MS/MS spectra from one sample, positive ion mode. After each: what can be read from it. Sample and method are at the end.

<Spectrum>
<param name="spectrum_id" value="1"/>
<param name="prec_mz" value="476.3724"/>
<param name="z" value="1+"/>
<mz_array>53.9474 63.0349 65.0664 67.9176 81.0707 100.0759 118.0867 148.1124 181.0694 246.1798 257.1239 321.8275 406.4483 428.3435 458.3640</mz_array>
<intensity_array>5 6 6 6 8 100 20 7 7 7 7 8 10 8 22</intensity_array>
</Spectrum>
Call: Mass differences fit H2O to 458.3640. Candidate ion formulas, none certain: C29H50NO4+ 0.91. If right, neutral C29H49NO4, [M+H]+. Assuming C29H50NO4+: fragments: 458.3640 C29H48NO3+, 148.1124 C10H14N+, 118.0867 C5H12NO2+, 100.0759 C5H10NO+, 81.0707 C6H9+. Eluted at 6.1 min.

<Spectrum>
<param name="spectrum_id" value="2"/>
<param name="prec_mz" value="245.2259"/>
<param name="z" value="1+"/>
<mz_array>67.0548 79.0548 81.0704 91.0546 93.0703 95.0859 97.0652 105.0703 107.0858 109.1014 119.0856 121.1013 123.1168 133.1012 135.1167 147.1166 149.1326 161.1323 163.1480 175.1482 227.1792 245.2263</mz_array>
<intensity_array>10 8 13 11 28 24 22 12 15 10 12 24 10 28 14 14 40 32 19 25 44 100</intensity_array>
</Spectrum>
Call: Composition C18H29+; not identified further. Estimated probability 1.00. Eluted at 7.3 min.
Candidates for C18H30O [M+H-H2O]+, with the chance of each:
- octadeca-7,9,12,15-tetraen-6-ol, CCC=CCC=CCC=CC=CC(O)CCCCC (0.44)
- octadeca-3,6,10,12-tetraen-9-ol, CCC=CCC=CCC(O)C=CC=CCCCCC (0.06)
- octadeca-4,6,9,12-tetraen-3-ol, CCCCCC=CCC=CCC=CC=CC(O)CC (0.04)
- something else (0.46)
Fragment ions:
- 245.2263 C18H29+ precursor
- 175.1482 C13H19+ loss of C5H10
- 163.1480 C12H19+ loss of C6H10
- 161.1323 C12H17+ loss of C6H12
- 149.1326 C11H17+ loss of C7H12
- 147.1166 C11H15+ loss of C7H14
- 135.1167 C10H15+ loss of C8H14
- 133.1012 C10H13+ loss of C8H16
- 123.1168 C9H15+ loss of C9H14
- 121.1013 C9H13+ loss of C9H16
- 119.0856 C9H11+ loss of C9H18
- 109.1014 C8H13+ loss of C10H16
- 107.0858 C8H11+ loss of C10H18
- 105.0703 C8H9+ loss of C10H20
- 95.0859 C7H11+ loss of C11H18
- 93.0703 C7H9+ loss of C11H20
- 91.0546 C7H7+ loss of C11H22
- 81.0704 C6H9+ loss of C12H20
- 79.0548 C6H7+ loss of C12H22
- 67.0548 C5H7+ loss of C13H22

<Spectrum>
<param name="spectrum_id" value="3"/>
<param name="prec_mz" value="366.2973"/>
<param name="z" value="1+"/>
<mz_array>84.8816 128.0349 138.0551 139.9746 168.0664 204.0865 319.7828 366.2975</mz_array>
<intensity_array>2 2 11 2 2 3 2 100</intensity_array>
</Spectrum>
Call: Low-mass fragments fit 138.0551 C7H8NO2+, 128.0349 C5H6NO3+. Eluted at 6.1 min.

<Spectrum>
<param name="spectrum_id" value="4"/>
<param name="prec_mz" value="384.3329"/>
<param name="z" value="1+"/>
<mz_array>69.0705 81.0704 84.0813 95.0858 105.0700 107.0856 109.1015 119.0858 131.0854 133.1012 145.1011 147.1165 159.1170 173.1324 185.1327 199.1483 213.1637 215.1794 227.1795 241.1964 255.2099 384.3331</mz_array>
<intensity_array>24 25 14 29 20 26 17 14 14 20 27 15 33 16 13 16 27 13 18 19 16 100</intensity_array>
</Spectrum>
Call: Low-mass fragments fit 173.1324 C13H17+, 159.1170 C12H15+, 147.1165 C11H15+, 145.1011 C11H13+, 133.1012 C10H13+, 131.0854 C10H11+, 119.0858 C9H11+, 109.1015 C8H13+, 107.0856 C8H11+, 105.0700 C8H9+, 95.0858 C7H11+, 84.0813 C5H10N+, 81.0704 C6H9+, 69.0705 C5H9+. Possible markers: 84.0813 (lysine or pipecolate immonium). Eluted at 6.0 min.

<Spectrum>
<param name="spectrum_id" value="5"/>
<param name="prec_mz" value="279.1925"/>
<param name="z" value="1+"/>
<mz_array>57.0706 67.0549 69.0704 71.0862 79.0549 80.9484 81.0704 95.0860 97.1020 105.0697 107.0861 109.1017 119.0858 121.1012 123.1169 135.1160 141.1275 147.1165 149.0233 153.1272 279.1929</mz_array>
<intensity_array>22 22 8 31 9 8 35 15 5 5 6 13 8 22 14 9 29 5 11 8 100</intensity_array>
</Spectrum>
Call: Low-mass fragments fit 123.1169 C9H15+, 109.1017 C8H13+, 97.1020 C7H13+, 95.0860 C7H11+, 81.0704 C6H9+, 79.0549 C6H7+, 71.0862 C5H11+, 69.0704 C5H9+, 67.0549 C5H7+, 57.0706 C4H9+. Eluted at 6.9 min.

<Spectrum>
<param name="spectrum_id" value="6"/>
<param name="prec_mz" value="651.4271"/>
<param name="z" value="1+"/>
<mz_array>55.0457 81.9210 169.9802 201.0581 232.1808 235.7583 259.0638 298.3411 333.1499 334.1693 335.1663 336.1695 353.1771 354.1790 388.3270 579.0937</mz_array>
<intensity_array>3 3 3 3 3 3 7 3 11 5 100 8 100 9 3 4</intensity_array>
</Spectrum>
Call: Ion formula probably C31H64NaO12+. Another ion of the same compound would help confirm this. Eluted at 6.6 min.

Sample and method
Sample origin: Rattus norvegicus
Mass spectrometer: Q Exactive
Method: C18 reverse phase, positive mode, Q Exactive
Strain: Sprague Dawley
Material: feces
Extract: methanol-water methanol-water (1:1)
Time: time point 1
Treatment: control diet
Latitude and longitude as deposited: 42.06 N, 87.67 W
Title: ONR Primary - Stool and Plasma
